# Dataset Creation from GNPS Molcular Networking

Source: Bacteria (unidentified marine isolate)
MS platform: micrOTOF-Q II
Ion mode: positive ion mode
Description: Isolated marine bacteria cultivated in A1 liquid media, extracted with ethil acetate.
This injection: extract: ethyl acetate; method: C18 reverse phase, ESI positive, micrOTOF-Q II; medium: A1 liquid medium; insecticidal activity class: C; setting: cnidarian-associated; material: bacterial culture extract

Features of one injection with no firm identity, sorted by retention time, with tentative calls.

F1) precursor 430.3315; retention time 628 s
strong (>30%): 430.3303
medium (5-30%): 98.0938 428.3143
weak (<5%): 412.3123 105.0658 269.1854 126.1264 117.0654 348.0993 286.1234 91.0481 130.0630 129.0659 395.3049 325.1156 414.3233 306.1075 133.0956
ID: Ion formula probably C27H44NO3+.

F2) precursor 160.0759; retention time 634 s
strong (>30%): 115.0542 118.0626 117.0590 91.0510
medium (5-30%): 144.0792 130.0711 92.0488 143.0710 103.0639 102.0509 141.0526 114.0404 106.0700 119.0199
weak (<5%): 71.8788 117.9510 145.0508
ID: C10H10NO+; most likely C10H9NO as [M+H]+. No structure assigned. Much of the strong signal is not assigned to this ion.

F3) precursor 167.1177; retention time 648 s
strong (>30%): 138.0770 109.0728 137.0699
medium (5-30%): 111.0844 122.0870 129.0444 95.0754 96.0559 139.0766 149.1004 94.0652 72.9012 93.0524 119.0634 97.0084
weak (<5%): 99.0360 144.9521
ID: C9H15N2O+; most likely C9H14N2O as [M+H]+. No structure assigned. Much of the strong signal is not assigned to this ion.

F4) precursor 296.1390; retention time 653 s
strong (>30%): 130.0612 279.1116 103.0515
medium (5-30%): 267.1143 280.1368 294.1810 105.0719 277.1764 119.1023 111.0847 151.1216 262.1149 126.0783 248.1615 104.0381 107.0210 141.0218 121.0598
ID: C17H18N3O2+; most likely C17H17N3O2 as [M+H]+. No structure assigned.
Peaks:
  103.0515 C3H7N2O2+ (loss of C14H11N)
  130.0612 C4H8N3O2+ (loss of C13H10)
  267.1143 C16H15N2O2+ (loss of CH3N)
  279.1116 C17H15N2O2+ (loss of NH3)

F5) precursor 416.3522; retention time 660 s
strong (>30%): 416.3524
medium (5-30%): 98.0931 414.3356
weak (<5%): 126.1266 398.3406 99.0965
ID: Composition C27H46NO2+; not identified further.

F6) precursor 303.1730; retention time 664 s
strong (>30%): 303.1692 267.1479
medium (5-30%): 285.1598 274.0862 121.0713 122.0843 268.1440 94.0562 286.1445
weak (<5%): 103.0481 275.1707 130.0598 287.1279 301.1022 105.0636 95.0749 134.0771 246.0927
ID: Ion formula probably C17H23N2O3+.
Candidates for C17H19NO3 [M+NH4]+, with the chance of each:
  Norcodeine, COc1ccc2c3c1OC1C(O)C=CC4C(C2)NCCC341 (0.10)
  other (0.90)
Peaks:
  103.0481 C3H7N2O2+
  105.0636 C3H9N2O2+ (loss of C14H14O)
  267.1479 C17H19N2O+ (loss of 2 H2O)
  285.1598 C17H21N2O2+ (loss of H2O)
  286.1445 C17H20NO3+ (loss of NH3)
  303.1692 precursor

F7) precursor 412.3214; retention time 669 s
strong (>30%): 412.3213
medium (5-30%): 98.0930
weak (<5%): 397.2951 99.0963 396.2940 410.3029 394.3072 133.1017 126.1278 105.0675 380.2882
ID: Composition C27H42NO2+; not identified further.

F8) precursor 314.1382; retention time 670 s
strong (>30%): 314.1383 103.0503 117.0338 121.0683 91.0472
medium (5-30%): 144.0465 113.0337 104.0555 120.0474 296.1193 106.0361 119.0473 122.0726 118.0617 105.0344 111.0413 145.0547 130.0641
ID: Composition C18H20NO4+; not identified further. A better scan would help confirm this. Much of the strong signal is not assigned to this ion.
